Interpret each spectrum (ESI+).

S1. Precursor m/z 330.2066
330.2062 <45> [C20H28NO3+ precursor]  295.2264 <7>  229.1221 <6> [C15H17O2+]
208.1701 <7> [C13H22NO+]  136.0476 <6>  135.0443 <100> [C8H7O2+]
121.1012 <7> [C9H13+]  98.0600 <21> [C5H8NO+]  95.0857 <6> [C7H11+]
91.8879 <5>  90.9767 <9>  84.0807 <8> [C5H10N+]
72.0810 <52> [C4H10N+]  70.0654 <7> [C4H8N+]
[M+H]+ of C20H27NO3; best candidate, uncertain: Piperamide-C9:1, O=C(CCCCCCC=Cc1ccc2c(c1)OCO2)N1CCCC1. (p = 0.64). It comes off at 5.3 min.
Structure candidates for C20H27NO3 [M+H]+, most likely first: Piperamide-C9:1, O=C(CCCCCCC=Cc1ccc2c(c1)OCO2)N1CCCC1 (64%); other (36%)

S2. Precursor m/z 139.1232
139.1232 <100> [C8H15N2+ precursor]  124.1122 <4>  121.0397 <3>
116.9720 <15>  113.9637 <4>  111.0918 <6> [C6H11N2+ loss of C2H4]
98.9614 <3>  98.0964 <10> [C6H12N+ loss of C2H3N]  97.0760 <6> [C5H9N2+ loss of C3H6]
96.0807 <3> [C6H10N+ loss of C2H5N]  74.0966 <31> [C4H12N+ loss of C4H3N]  70.0654 <6> [C4H8N+ loss of C4H7N]
57.9352 <3>  56.9652 <5>
Ion formula probably C8H15N2+. The call may need more than this one scan. (p = 0.78). It comes off at 5.4 min.

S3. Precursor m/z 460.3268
295.2267 <16> [C18H31O3+]  278.2194 <20>  277.2162 <100>
249.2215 <15> [C17H29O+]  189.1125 <29> [C9H17O4+]  177.1276 <49> [C12H17O+]
171.1019 <13> [C9H15O3+]  161.1322 <10> [C12H17+]  135.1171 <10> [C10H15+]
125.0963 <29> [C8H13O+]  119.0857 <14> [C9H11+]  107.0856 <10> [C8H11+]
97.1012 <20> [C7H13+]  81.0700 <14> [C6H9+]
Ion formula probably C24H46NO7+. Another ion of the same compound would help confirm this. (p = 0.57). It comes off at 5.4 min.

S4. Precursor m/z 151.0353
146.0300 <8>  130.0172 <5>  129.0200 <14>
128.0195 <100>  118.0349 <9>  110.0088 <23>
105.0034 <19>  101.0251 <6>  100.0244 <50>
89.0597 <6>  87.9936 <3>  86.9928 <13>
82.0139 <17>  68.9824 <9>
Reads as magnesium adduct ion (MgC5H7N2O2+). (p = 0.79). It comes off at 5.4 min.

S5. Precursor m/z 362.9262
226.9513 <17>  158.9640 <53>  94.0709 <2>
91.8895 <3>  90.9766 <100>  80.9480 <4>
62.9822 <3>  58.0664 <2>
Reads as inorganic or metal-containing ion. (p = 0.80). It comes off at 5.4 min.

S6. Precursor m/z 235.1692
235.1693 <100> [C15H23O2+ precursor]  180.1100 <2>  179.1068 <23> [C11H15O2+ (*c1cc(C=O)cc(C(C)(C)C)c1O)]
172.9777 <9>  165.0210 <2>  151.1118 <3> [C10H15O+ loss of C5H8O]
112.0759 <2>  107.0856 <3> [C8H11+]  99.0806 <2> [C6H11O+]
95.0854 <2> [C7H11+]  95.0492 <2> [C6H7O+]  91.8877 <2>
78.0665 <2>  57.0703 <17> [C4H9+ (*C(C)(C)C)]
[M+H]+ of C15H22O2, probably 3,5-Ditert-butyl-4-hydroxybenzaldehyde, CC(C)(C)c1cc(C=O)cc(C(C)(C)C)c1O. (p = 0.81). It comes off at 5.4 min.
Structure candidates for C15H22O2 [M+H]+, most likely first: 3,5-Ditert-butyl-4-hydroxybenzaldehyde, CC(C)(C)c1cc(C=O)cc(C(C)(C)C)c1O (81%); 3,5-Di-tert-butylsalicylaldehyde, CC(C)(C)c1cc(C=O)c(O)c(C(C)(C)C)c1 (6%); other (13%)

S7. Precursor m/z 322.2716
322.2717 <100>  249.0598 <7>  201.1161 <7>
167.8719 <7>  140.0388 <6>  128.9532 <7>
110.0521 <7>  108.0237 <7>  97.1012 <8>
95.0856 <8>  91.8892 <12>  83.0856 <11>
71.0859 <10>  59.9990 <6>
Composition C18H37NNaO2+; not identified further. Another ion of the same compound would help confirm this. It comes off at 5.4 min.

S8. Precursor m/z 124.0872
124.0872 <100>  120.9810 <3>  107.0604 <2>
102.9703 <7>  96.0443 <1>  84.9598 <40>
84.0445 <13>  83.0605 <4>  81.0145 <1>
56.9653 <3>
Ion formula probably C6H10N3+. The call may need more than this one scan. It comes off at 5.5 min.

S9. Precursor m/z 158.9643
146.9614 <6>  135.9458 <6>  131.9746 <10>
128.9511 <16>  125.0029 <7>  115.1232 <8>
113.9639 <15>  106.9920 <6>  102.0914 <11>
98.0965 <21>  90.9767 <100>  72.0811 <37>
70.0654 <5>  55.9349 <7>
Reads as inorganic or metal-containing ion. This scan alone may not settle the call. (p = 0.78). It comes off at 5.5 min.

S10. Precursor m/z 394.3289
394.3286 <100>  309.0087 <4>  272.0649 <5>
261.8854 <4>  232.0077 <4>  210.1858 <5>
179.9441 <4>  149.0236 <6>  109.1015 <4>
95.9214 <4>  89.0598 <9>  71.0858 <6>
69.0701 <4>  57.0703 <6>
Composition C22H45NNaO3+; not identified further. Another ion of the same compound would help confirm this. It comes off at 5.5 min.

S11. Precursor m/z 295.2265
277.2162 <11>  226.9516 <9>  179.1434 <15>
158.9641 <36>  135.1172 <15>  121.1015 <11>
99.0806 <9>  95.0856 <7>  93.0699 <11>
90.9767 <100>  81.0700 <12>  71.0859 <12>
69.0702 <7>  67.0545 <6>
Ion C18H31O3+, likely [M+H]+ of C18H30O3; structure open. Some main peaks are unassigned, so the spectrum may be mixed. It comes off at 5.6 min.

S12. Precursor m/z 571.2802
487.1942 <21>  486.1913 <62> [C29H28NO6+ loss of C5H11N]  373.1070 <21> [C23H17O5+]
336.1592 <22> [C21H22NO3+]  310.1445 <30> [C19H20NO3+]  251.0704 <22> [C16H11O3+]
225.0547 <22> [C14H9O3+]  201.0552 <41> [C12H9O3+]  192.1023 <68> [C11H14NO2+]
140.1073 <21> [C8H14NO+]  135.0444 <23> [C8H7O2+]  112.0758 <100> [C6H10NO+]
86.0965 <88> [C5H12N+]  69.0702 <31> [C5H9+]
Tentatively O=C(C=CC1C(C(=O)N2CCCCC2)C(C=Cc2ccc3c(c2)OCO3)C1c1ccc2c(c1)OCO2)N1CCCCC1 or a related isomer (C34H38N2O6, [M+H]+). Class: Benzodioxoles. (p = 0.52). It comes off at 5.6 min.
Structure candidates for C34H38N2O6 [M+H]+, most likely first: O=C(C1C=CC(c2ccc3c(c2)OCO3)C(C=Cc2ccc3c(c2)OCO3)C1C(=O)N1CCCCC1)N1CCCCC1 (14%); O=C(C1C=CC(c2ccc3c(c2)OCO3)C(C(=O)N2CCCCC2)C1C=Cc1ccc2c(c1)OCO2)N1CCCCC1 (5%); O=C(C=CC1C(C(=O)N2CCCCC2)C(C=Cc2ccc3c(c2)OCO3)C1c1ccc2c(c1)OCO2)N1CCCCC1 (3%); O=C(C=CC1C(C(=O)N2CCCCC2)C=CC(c2ccc3c(c2)OCO3)C1c1ccc2c(c1)OCO2)N1CCCCC1 (3%); other (75%)

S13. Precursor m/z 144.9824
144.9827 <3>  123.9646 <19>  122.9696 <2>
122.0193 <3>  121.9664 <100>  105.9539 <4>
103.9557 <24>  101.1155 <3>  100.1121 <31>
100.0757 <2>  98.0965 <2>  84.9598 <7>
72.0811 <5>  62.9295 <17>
Reads as inorganic or metal-containing ion. (p = 0.80). It comes off at 5.6 min.

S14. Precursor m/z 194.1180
194.1181 <87> [C11H16NO2+ precursor]  172.9776 <19>  149.9616 <15>
149.0601 <9> [C9H9O2+ loss of C2H7N]  137.0966 <9> [C9H13O+ loss of C2H3NO]  135.1171 <100> [C10H15+ loss of CHNO2]
135.0444 <35> [C8H7O2+ loss of C3H9N]  133.0861 <11>  131.9513 <17>
130.0171 <22>  126.9724 <10>  124.0872 <13>
89.0597 <51>  58.0656 <12> [C3H8N+]
Ion formula probably C11H16NO2+. This scan alone may not settle the call. (p = 0.78). It comes off at 5.6 min.
Structure candidates, most likely first: (3-carboxyphenyl)methyl-trimethylazanium, C[N+](C)(C)Cc1cccc(C(=O)O)c1 as [M]+ (24%); (4-carboxyphenyl)methyl-trimethylazanium, C[N+](C)(C)Cc1ccc(C(=O)O)cc1 as [M]+ (13%); 1,3-Benzodioxolylbutanamine, CCC(N)Cc1ccc2c(c1)OCO2 as [M+H]+ (5%); other (58%)

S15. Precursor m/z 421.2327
421.2330 <100> [C18H39NaO7P+ precursor]  322.1458 <7>  321.1436 <33> [C12H27NaO6P+]
250.1784 <8>  221.0556 <13> [C6H15NaO5P+]  216.9231 <8>
158.9644 <9>  149.0236 <5>  146.9820 <50> [C2H5NaO4P+]
91.8885 <10>  90.9767 <17>  82.9450 <5>
80.9480 <11>  77.8849 <5>
[M+Na]+ of C18H39O7P; best candidate, uncertain: Tri(butoxyethyl)phosphate, CCCCOCCOP(=O)(OCCOCCCC)OCCOCCCC. Class: Organic phosphoric acids and derivatives. This scan alone may not settle the call. (p = 0.58). It comes off at 5.6 min.
Structure candidates for C18H39O7P [M+Na]+, most likely first: Tri(butoxyethyl)phosphate, CCCCOCCOP(=O)(OCCOCCCC)OCCOCCCC (58%); tris(6-hydroxyhexyl) phosphate, O=P(OCCCCCCO)(OCCCCCCO)OCCCCCCO (9%); tris[2-(2-methylpropoxy)ethyl] phosphate, CC(C)COCCOP(=O)(OCCOCC(C)C)OCCOCC(C)C (4%); other (29%)

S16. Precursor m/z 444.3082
399.2504 <38> [C18H40O7P+ loss of C2H7N]  299.1619 <53> [C12H28O6P+]  199.0735 <100> [C6H16O5P+]
165.0912 <20> [C10H13O2+]  143.0108 <12> [C2H8O5P+]  109.1014 <12> [C8H13+]
101.0962 <31> [C6H13O+]  98.9842 <10> [H4O4P+]  95.0857 <23> [C7H11+]
90.9768 <11>  83.0857 <31> [C6H11+]  81.0701 <25> [C6H9+]
57.0704 <54> [C4H9+]  55.0547 <19> [C4H7+]
Ion C20H47NO7P+, likely [M+NH4]+ of C20H43O7P; structure open. This scan alone may not settle the call. (p = 0.82). It comes off at 5.6 min.

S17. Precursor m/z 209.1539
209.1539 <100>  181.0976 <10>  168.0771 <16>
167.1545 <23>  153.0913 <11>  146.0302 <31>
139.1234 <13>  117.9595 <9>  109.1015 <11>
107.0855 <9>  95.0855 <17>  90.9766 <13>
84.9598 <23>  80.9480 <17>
Mass differences fit C4H8 to 153.0913. Low-mass fragments fit 167.1545 C10H19N2+, 153.0913 C9H13O2+, 139.1234 C8H15N2+, 109.1015 C8H13+, 107.0855 C8H11+, 95.0855 C7H11+. Formula: undetermined. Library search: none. It comes off at 5.6 min.

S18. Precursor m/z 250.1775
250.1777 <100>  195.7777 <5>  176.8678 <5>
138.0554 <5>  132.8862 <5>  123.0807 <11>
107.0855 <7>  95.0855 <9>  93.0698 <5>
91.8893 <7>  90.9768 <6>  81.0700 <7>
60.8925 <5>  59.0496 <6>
Composition C13H25NNaO2+; not identified further. Another ion of the same compound would help confirm this. It comes off at 5.6 min.

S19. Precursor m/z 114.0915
114.0915 <100> [C6H12NO+ precursor]  98.0964 <6>  97.0648 <4> [C6H9O+ loss of NH3]
96.0808 <22> [C6H10N+ loss of H2O]  80.0345 <9>  79.0544 <6> [C6H7+ loss of H2O + NH3]
72.0811 <40> [C4H10N+ loss of C2H2O]  72.0282 <9>  71.0294 <59>
70.0654 <23> [C4H8N+ loss of C2H4O]  69.0702 <7> [C5H9+ loss of CH3NO]  58.0657 <8> [C3H8N+ loss of C3H4O]
56.0499 <4> [C3H6N+ loss of C3H6O]  55.0547 <5> [C4H7+ loss of C2H5NO]
Ion C6H12NO+, likely [M+H]+ of C6H11NO; structure open. (p = 0.72). It comes off at 5.7 min.

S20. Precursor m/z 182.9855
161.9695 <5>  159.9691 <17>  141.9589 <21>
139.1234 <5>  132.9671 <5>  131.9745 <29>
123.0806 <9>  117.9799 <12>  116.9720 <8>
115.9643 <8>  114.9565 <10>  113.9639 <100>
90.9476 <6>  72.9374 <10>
Reads as inorganic or metal-containing ion. (p = 0.80). It comes off at 5.7 min.

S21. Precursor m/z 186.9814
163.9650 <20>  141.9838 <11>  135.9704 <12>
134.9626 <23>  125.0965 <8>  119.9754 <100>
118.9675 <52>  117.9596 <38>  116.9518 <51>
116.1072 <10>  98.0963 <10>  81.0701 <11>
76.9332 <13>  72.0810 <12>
Reads as inorganic or metal-containing ion. (p = 0.80). It comes off at 5.7 min.

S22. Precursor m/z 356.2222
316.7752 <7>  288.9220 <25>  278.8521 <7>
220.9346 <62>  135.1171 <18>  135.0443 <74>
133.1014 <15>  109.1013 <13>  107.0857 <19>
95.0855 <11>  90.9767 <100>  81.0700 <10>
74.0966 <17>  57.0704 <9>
Composition C22H30NO3+; not identified further. This scan alone may not settle the call. Some main peaks are unassigned, so the spectrum may be mixed. It comes off at 5.7 min.

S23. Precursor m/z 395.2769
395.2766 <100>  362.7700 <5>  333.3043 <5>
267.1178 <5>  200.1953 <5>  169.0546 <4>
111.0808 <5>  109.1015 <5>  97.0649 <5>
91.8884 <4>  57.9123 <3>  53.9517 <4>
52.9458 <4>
Ion formula probably C21H40NaO5+. Another ion of the same compound would help confirm this. It comes off at 5.7 min.

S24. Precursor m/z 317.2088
317.2086 <100> [C18H30NaO3+ precursor]  169.0860 <10> [C9H13O3+]  121.1015 <12> [C9H13+]
115.0757 <8> [C6H11O2+]  109.1014 <10> [C8H13+]  101.0600 <11> [C5H9O2+]
99.0441 <8> [C5H7O2+]  97.1012 <7> [C7H13+]  97.0650 <15> [C6H9O+]
95.0856 <13> [C7H11+]  83.0857 <8> [C6H11+]  81.0701 <8> [C6H9+]
69.0703 <9> [C5H9+]  62.0604 <61>
Ion C18H30NaO3+, likely [M+Na]+ of C18H30O3; structure open. This scan alone may not settle the call. (p = 0.82). It comes off at 5.7 min.

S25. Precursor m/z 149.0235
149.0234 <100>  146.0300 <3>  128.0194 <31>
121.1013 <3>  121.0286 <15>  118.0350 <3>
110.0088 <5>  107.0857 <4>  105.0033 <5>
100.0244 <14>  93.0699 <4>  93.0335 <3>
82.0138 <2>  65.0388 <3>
Composition C8H5O3+; not identified further. This scan alone may not settle the call. It comes off at 5.8 min.

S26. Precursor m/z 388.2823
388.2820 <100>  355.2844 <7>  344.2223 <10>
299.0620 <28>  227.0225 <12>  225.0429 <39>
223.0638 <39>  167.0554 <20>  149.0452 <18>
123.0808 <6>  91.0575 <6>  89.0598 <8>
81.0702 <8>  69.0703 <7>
Low-mass fragments fit 123.0808 C8H11O+, 89.0598 C4H9O2+, 81.0702 C6H9+, 69.0703 C5H9+. Formula: undetermined. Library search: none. It comes off at 5.8 min.

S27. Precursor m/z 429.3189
429.3183 <61> [C22H46NaO6+ precursor]  388.2821 <8>  309.0838 <7>
281.2578 <6>  226.9510 <8>  158.9642 <11>
151.0755 <21> [C9H11O2+]  150.0998 <12>  149.0963 <100> [C10H13O+]
121.1013 <7> [C9H13+]  115.0367 <40> [C3H8NaO3+]  109.1015 <9> [C8H13+]
90.9767 <17>  83.0854 <6> [C6H11+]
Ion C22H46NaO6+, likely [M+Na]+ of C22H46O6; structure open. This scan alone may not settle the call. (p = 0.72). It comes off at 5.8 min.

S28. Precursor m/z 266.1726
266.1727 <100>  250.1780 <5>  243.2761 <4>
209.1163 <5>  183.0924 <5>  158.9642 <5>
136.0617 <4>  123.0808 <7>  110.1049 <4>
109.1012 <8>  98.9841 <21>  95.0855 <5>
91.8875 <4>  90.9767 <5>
Composition C13H25NNaO3+; not identified further. Another ion of the same compound would help confirm this. It comes off at 5.8 min.

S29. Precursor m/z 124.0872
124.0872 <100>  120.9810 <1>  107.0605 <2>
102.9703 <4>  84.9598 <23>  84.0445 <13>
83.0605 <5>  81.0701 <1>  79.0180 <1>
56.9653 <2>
Ion formula probably C6H10N3+. The call may need more than this one scan. It comes off at 5.8 min.
